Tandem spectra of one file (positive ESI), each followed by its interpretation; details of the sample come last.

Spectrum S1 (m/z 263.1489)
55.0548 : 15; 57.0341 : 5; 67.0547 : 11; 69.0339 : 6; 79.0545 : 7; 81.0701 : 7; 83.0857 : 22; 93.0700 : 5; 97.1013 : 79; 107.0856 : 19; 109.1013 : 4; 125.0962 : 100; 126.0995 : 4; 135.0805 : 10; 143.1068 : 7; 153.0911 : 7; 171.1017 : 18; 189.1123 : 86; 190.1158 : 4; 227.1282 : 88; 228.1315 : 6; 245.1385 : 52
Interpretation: Probably MG 9:1;O2, C12H22O6, as [M+H]+. Confidence 0.78. RT = 2.6 min.
Assigned peaks: m/z 55.0548 C4H7+; m/z 57.0341 C3H5O+; m/z 67.0547 C5H7+; m/z 69.0339 C4H5O+; m/z 79.0545 C6H7+; m/z 81.0701 C6H9+; m/z 83.0857 C6H11+; m/z 93.0700 C7H9+; m/z 97.1013 C7H13+; m/z 107.0856 C8H11+; m/z 143.1068 C8H15O2+; m/z 153.0911 C9H13O2+; m/z 171.1017 C9H15O3+ (C3H8O3 lost); m/z 189.1123 C9H17O4+ (C3H6O2 lost); m/z 227.1282 C12H19O4+ (2 H2O lost); m/z 245.1385 C12H21O5+ (H2O lost)

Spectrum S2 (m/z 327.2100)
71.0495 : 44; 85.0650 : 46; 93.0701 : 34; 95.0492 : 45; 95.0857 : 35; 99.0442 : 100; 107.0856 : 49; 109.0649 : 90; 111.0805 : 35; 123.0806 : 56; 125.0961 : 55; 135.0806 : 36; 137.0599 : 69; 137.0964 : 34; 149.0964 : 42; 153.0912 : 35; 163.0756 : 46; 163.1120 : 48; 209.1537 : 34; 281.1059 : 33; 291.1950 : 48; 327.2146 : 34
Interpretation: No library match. Formula candidates: C17H31N2O2S+ 0.16. Small ions: 163.1120 C11H15O+, 149.0964 C10H13O+, 137.0964 C9H13O+, 111.0805 C7H11O+, 109.0649 C7H9O+, 107.0856 C8H11+, 99.0442 C5H7O2+, 95.0857 C7H11+, 95.0492 C6H7O+, 93.0701 C7H9+, 85.0650 C5H9O+, 71.0495 C4H7O+. RT = 2.7 min

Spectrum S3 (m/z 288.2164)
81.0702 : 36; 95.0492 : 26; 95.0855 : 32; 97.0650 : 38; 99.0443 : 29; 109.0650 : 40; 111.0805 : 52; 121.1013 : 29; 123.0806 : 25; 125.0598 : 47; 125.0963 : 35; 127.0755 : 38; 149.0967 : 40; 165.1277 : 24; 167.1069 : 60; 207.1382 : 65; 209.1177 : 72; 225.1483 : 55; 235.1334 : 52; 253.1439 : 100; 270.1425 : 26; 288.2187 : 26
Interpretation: Best ion formula, uncertain: C15H30NO4+. A better scan would help confirm this. Confidence 0.74. RT = 2.7 min.
Assigned peaks: m/z 81.0702 C6H9+; m/z 95.0492 C6H7O+; m/z 95.0855 C7H11+; m/z 97.0650 C6H9O+; m/z 99.0443 C5H7O2+; m/z 109.0650 C7H9O+; m/z 111.0805 C7H11O+; m/z 125.0598 C7H9O2+; m/z 127.0755 C7H11O2+; m/z 149.0967 C10H13O+; m/z 207.1382 C13H19O2+ (C2H11NO2 lost); m/z 225.1483 C13H21O3+ (C2H9NO lost); m/z 288.2187 C15H30NO4+ (precursor)

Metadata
Organism or sample type: Homo sapiens
Instrument: Q Exactive
Method: C18 positive ESI, Q Exactive
Extract: ethanol-water (9:1)
Clinical group: healthy
Material: arm skin
Project: Amerindians UrbanizationGradient
